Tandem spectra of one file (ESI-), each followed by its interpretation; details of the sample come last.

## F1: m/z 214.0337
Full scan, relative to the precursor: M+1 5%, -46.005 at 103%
large: 146.0461 [C5H8NO4- loss of CHNaO2] 168.0288 [C5H7NNaO4- loss of CH2O2]. medium: 50.5568 55.2551 55.7665 56.8463 63.1488 85.5220 85.7897 102.0562 [C4H8NO2-].
Assignment: Ion formula C6H9NNaO6-; adduct and structure open. This ion alone may not settle the call. RT = 17.9 min CE 37.

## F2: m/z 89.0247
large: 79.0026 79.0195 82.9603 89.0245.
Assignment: Tentative composition C3H5O3-. Much of the strong signal is not assigned to this ion. RT = 18.1 min CE 37.

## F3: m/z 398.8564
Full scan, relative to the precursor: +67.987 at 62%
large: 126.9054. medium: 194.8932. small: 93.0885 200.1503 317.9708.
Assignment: Reads as inorganic or metal-containing ion. RT = 18.0 min CE 37.

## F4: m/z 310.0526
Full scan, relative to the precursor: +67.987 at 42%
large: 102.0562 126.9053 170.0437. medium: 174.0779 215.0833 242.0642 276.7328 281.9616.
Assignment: No confident formula. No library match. RT = 17.9 min CE 37.

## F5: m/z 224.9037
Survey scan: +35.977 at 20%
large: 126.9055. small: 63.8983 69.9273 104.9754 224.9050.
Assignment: Reads as inorganic or metal-containing ion. RT = 17.7 min CE 37.

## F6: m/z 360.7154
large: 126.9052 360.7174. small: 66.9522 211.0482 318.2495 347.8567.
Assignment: Reads as inorganic or metal-containing ion. RT = 18.0 min CE 37.

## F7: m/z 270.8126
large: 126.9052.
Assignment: Reads as inorganic or metal-containing ion. RT = 17.8 min CE 37.

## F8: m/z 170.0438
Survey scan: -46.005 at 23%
large: 102.0562 [C4H8NO2- loss of CHNaO2]. small: 58.0107 83.0101 125.1429.
Assignment: Tentative composition C5H9NNaO4-. This ion alone may not settle the call. RT = 17.9 min CE 37.

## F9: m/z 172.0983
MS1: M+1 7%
large: 102.0563 [C4H8NO2- loss of C4H6O]. small: 75.0089 116.0721.
Assignment: Ion C8H14NO3-, likely [M-H]- of C8H15NO3; structure open. RT = 18.0 min CE 37.

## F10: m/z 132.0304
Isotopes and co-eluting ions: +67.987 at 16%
large: 88.0404 [C3H6NO2- loss of CO2]. medium: 71.0138 [C3H3O2- loss of CH3NO2] 115.0044 [C4H3O4- loss of NH3] 132.0306 [C4H6NO4- precursor]. small: 118.0651.
Assignment: Likely Aspartic acid, NC(CC(=O)O)C(=O)O (C4H7NO4, [M-H]-). Likely class: Carboxylic acids and derivatives. RT = 17.9 min CE 37.
Structure candidates for C4H7NO4 [M-H]-, most likely first: 87% Aspartic acid, NC(CC(=O)O)C(=O)O; 13% not listed

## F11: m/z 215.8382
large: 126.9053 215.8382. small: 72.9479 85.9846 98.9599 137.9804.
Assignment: Reads as inorganic or metal-containing ion. RT = 18.0 min CE 37.

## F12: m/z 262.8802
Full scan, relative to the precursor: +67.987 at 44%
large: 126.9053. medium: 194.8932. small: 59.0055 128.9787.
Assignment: Reads as inorganic or metal-containing ion. RT = 17.8 min CE 37.

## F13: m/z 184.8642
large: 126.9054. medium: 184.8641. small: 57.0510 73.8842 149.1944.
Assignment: Reads as inorganic or metal-containing ion. RT = 17.9 min CE 37.

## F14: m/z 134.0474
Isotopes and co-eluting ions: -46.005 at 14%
large: 134.0476 [C5H4N5- precursor]. medium: 107.0362 [C4H3N4- loss of HCN]. small: 50.8285 56.1103 64.2281 72.3563 80.8266 92.0256 [C4H2N3- loss of CH2N2].
Assignment: Ion formula C5H4N5-; adduct and structure open. RT = 17.9 min CE 37.

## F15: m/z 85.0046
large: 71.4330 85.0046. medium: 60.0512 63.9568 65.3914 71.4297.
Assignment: Ion formula C2HN2O2-; adduct and structure open. A better scan would help confirm this. Much of the strong signal is not assigned to this ion. RT = 18.1 min CE 37.

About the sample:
Species: Mus musculus
Mass spectrometer: Thermo Q Exactive Plus Orbitrap
Study design: Primary hepatocytes from GLS2 knockout and wild-type mice were compared after a glutamine-free period and 60 min of glutamine resupply. The aim was to find metabolite features altered by GLS2 loss and to test a retention time prediction model for identifying them.
Sample metadata: treatment: 5 mM glutamine resupply after glutamine-free medium; material: primary hepatocytes; time: 60 min after glutamine; genotype: GLS2 knockout; chromatography: Other; HILICpak VT50 2D column (150 mm x 2.0 mm, 5 µm particle size, Shodex, Japan)
Dataset: GLS2KO vs WT mouse hepatocytes
